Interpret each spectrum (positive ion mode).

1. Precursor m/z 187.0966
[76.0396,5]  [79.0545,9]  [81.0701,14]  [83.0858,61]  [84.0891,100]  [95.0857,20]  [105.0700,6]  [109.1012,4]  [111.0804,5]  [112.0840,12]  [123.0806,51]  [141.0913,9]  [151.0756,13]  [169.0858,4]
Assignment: Mass differences fit 2 H2O to 151.0756, CH2O2 + H2O to 123.0806. C9H15O4+; most likely C9H14O4 as [M+H]+. No structure assigned. Retention time: 2.3 min.

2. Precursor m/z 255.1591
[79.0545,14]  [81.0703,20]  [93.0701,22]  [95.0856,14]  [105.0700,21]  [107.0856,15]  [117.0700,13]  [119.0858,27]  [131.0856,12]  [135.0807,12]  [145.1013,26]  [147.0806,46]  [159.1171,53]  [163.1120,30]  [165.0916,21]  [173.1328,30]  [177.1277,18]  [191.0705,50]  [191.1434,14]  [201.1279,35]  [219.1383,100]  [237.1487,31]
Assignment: Mass differences fit H2O to 237.1487, 2 H2O to 219.1383, 3 H2O to 201.1279, CH2O2 + H2O to 191.1434. C14H23O4+; most likely C14H22O4 as [M+H]+. No structure assigned. Retention time: 2.3 min.

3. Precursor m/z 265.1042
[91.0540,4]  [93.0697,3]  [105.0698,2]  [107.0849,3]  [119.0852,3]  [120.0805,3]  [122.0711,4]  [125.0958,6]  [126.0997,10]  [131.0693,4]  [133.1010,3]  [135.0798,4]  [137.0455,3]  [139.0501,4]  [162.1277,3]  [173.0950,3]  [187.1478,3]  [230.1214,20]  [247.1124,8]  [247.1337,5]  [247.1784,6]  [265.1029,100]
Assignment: By mass alone: 133.1010 C10H13+, 122.0711 C6H8N3+, 120.0805 C8H10N+, 93.0697 C7H9+, 91.0540 C7H7+. Often a marker: 120.0805 (phenylalanine immonium), 91.0540 (benzyl or tropylium); isomers are possible. No formula scored well. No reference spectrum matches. Retention time: 2.3 min.

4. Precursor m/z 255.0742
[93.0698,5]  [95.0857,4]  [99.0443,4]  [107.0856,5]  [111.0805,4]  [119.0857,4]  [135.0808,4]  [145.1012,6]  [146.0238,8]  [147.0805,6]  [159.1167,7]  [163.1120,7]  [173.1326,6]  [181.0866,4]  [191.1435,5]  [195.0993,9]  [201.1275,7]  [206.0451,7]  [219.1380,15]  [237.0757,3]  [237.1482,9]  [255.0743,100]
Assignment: By mass alone: 135.0808 C9H11O+, 119.0857 C9H11+, 107.0856 C8H11+, 99.0443 C5H7O2+, 93.0698 C7H9+. No formula scored well. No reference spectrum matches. Retention time: 2.4 min.

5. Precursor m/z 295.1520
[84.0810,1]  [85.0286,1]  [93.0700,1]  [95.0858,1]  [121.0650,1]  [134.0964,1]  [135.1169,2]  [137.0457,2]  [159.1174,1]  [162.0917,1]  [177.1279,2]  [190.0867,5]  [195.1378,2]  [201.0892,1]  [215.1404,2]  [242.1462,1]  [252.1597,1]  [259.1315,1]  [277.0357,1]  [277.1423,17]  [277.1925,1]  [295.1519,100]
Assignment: Mass differences fit H2O to 277.1423. By mass alone: 137.0457 C5H5N4O+, 135.1169 C10H15+, 134.0964 C9H12N+, 93.0700 C7H9+, 85.0286 C4H5O2+. Tentative formulas, best first: C14H24NaO5+ 0.12. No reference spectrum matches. Retention time: 2.4 min.

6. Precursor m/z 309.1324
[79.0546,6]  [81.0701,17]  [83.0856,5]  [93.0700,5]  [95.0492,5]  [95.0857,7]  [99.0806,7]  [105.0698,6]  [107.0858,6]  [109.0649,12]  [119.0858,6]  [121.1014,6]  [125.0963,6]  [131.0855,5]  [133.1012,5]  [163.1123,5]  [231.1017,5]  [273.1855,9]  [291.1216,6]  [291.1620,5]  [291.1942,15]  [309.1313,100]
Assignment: Mass differences fit H2O to 291.1216, C6H8O6 to 133.1012. Best ion formula, uncertain: C14H22NaO6+. The call may need more than this one scan. Retention time: 2.4 min.

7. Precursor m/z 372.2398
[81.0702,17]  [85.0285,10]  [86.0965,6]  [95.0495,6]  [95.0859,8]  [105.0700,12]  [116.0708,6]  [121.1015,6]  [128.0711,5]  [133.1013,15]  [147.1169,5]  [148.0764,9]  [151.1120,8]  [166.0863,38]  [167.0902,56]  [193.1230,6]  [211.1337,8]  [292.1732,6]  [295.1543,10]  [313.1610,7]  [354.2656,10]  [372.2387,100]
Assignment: By mass alone: 133.1013 C10H13+, 105.0700 C8H9+, 95.0859 C7H11+, 85.0285 C4H5O2+, 81.0702 C6H9+. No formula scored well. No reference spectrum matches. Retention time: 2.4 min.

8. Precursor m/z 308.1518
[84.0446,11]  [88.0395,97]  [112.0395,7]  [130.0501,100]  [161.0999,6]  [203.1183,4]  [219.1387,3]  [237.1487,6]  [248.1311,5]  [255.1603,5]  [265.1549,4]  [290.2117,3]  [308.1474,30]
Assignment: By mass alone: 130.0501 C5H8NO3+, 88.0395 C3H6NO2+, 84.0446 C4H6NO+. Tentative formulas, best first: C13H26NO5S+ 0.09. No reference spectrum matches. Retention time: 2.4 min.

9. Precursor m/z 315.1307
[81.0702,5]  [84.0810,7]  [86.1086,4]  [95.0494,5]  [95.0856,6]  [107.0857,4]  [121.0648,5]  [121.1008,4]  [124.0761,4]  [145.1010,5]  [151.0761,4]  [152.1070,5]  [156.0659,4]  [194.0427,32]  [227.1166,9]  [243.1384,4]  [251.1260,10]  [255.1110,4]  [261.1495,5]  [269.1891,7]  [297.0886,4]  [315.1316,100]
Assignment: By mass alone: 152.1070 C9H14NO+, 121.0648 C8H9O+, 95.0856 C7H11+, 95.0494 C6H7O+, 84.0810 C5H10N+. Often a marker: 84.0810 (lysine or pipecolate immonium); isomers are possible. No formula scored well. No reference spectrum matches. Retention time: 2.5 min.

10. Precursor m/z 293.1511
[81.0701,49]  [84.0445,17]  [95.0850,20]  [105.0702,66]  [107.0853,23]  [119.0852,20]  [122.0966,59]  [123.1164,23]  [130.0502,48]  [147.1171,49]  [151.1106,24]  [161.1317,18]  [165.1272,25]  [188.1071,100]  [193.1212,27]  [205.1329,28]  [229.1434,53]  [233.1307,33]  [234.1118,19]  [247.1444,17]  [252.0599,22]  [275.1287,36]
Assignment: Mass differences fit C2H4O2 to 233.1307. By mass alone: 147.1171 C11H15+, 130.0502 C5H8NO3+, 122.0966 C8H12N+, 105.0702 C8H9+, 81.0701 C6H9+. Tentative formulas, best first: C13H23ClN4Na+ 0.09. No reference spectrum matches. Retention time: 2.5 min.

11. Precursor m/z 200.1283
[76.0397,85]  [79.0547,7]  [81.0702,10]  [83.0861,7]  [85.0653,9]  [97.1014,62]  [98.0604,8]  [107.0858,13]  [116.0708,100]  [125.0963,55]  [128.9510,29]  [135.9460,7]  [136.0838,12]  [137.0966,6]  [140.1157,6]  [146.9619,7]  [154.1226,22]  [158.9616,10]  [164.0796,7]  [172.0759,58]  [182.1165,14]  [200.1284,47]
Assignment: Mass differences fit CH2O2 to 154.1226, C2H5NO2 to 125.0963. Best ion formula, uncertain: C10H18NO3+. The call may need more than this one scan. Retention time: 2.5 min.

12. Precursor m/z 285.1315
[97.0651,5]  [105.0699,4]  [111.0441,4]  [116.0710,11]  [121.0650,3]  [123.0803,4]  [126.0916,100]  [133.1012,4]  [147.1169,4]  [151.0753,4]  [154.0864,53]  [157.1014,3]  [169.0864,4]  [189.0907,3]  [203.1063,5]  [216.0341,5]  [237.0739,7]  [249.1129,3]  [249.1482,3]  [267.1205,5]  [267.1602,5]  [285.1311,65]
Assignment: By mass alone: 154.0864 C8H12NO2+, 126.0916 C7H12NO+, 116.0710 C5H10NO2+. No formula scored well. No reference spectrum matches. Retention time: 2.5 min.

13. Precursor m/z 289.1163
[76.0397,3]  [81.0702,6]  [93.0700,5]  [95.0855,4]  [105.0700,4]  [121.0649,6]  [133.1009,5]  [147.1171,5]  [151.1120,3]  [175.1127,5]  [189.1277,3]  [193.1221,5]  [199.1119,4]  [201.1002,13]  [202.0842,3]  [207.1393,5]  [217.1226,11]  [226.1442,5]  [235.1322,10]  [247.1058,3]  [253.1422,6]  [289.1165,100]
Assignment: Mass differences fit C2H2O to 247.1058. By mass alone: 133.1009 C10H13+, 121.0649 C8H9O+, 95.0855 C7H11+, 93.0700 C7H9+, 81.0702 C6H9+. No formula scored well. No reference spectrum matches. Retention time: 2.5 min.

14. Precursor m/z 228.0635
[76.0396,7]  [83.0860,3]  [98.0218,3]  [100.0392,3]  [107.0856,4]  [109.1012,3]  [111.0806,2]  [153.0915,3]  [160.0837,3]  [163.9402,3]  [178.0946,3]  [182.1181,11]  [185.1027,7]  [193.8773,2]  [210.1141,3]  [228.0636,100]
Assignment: By mass alone: 100.0392 C4H6NO2+, 76.0396 C2H6NO2+. No formula scored well. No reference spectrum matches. Retention time: 2.6 min.

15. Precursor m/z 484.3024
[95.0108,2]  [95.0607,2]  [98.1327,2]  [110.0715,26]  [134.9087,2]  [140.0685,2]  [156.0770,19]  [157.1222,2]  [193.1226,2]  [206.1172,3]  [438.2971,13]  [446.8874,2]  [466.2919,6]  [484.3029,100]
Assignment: Mass differences fit H2O to 466.2919, CH2O2 to 438.2971. C24H42N3O7+; most likely C24H41N3O7 as [M+H]+. No structure assigned. Retention time: 2.6 min.
Candidates for C24H41N3O7 [M+H]+, with the chance of each: CC(CCCCCCCCCC(=O)NC(Cc1cnc[nH]1)C(=O)O)OC1OC(C)C(O)CC1O (in silico) (11%); something else (89%)

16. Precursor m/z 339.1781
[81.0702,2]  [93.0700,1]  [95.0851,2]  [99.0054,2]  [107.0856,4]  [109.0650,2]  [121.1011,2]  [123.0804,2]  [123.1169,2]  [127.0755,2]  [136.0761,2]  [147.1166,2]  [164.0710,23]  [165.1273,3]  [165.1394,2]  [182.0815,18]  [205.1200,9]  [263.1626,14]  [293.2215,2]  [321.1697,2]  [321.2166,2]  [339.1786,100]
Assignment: By mass alone: 165.1273 C11H17O+, 136.0761 C8H10NO+, 121.1011 C9H13+, 107.0856 C8H11+, 81.0702 C6H9+. Tentative formulas, best first: C14H23N6O4+ 0.83. The first would be C14H22N6O4 as [M+H]+. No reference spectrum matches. Retention time: 2.6 min.

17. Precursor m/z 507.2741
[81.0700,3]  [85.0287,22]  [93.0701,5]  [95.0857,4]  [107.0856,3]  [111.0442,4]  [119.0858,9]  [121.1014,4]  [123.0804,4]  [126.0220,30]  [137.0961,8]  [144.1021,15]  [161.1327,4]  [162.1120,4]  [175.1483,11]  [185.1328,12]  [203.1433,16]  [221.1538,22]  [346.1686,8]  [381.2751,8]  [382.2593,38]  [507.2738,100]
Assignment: C23H43N2O8S+; most likely C23H42N2O8S as [M+H]+. No structure assigned. Retention time: 2.8 min.
Candidates for C23H42N2O8S [M+H]+, with the chance of each: C[N+](C)(C)CC(CC(=O)[O-])OC(=O)CCCCCCCC=CCCCC(=O)NCCS(=O)(=O)O (in silico) (11%); something else (89%)

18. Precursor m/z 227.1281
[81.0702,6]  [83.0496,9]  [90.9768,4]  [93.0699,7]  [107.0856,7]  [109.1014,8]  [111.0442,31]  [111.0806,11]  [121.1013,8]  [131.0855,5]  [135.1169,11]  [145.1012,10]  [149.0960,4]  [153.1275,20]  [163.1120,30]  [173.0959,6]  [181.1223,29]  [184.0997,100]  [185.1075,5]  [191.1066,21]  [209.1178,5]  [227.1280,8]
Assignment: Mass differences fit 2 H2O to 191.1066, CH2O2 to 181.1223, CH2O2 + H2O to 163.1120, C2H2O3 to 153.1275. Ion formula C12H19O4+; adduct and structure open. May be an in-source fragment. Retention time: 2.8 min.

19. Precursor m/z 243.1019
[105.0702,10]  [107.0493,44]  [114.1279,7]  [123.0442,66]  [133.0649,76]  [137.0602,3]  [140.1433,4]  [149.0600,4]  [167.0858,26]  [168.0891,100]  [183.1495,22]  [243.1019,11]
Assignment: Ion formula C15H15O3+; adduct and structure open. Likely class: Isoflavonoids. Retention time: 2.8 min.

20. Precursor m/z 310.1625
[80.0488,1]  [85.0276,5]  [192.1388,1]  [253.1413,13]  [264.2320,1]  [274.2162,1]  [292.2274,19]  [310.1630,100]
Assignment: Ion formula C14H25NNaO5+; adduct and structure open. Another ion of the same compound would help confirm this. Retention time: 3.0 min.

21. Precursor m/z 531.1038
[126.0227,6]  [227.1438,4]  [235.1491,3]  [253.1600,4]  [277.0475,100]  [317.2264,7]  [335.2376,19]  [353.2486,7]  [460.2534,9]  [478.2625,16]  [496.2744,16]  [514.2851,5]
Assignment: Best ion formula, uncertain: C30H20NaO8+. Retention time: 3.0 min.

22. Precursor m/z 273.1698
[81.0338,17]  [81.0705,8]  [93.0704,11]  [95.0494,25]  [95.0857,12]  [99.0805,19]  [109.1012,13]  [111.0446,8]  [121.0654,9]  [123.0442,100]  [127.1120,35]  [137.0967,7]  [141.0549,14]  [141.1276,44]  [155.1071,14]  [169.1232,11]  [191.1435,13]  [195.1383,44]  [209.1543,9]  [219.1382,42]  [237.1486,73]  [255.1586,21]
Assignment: Mass differences fit 2 H2O to 237.1486, 3 H2O to 219.1382, C5H8O4 to 141.1276, C6H10O4 to 127.1120. C14H25O5+; most likely C14H24O5 as [M+H]+. No structure assigned. Retention time: 3.0 min.

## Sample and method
Organism or sample type: Mus musculus
Instrument: Q Exactive
Preparation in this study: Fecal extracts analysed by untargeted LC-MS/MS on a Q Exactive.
This injection: material: feces; treatment: BSH active (BSH+); medium: normal chow diet
Project: BSH diet mouse fecal QE
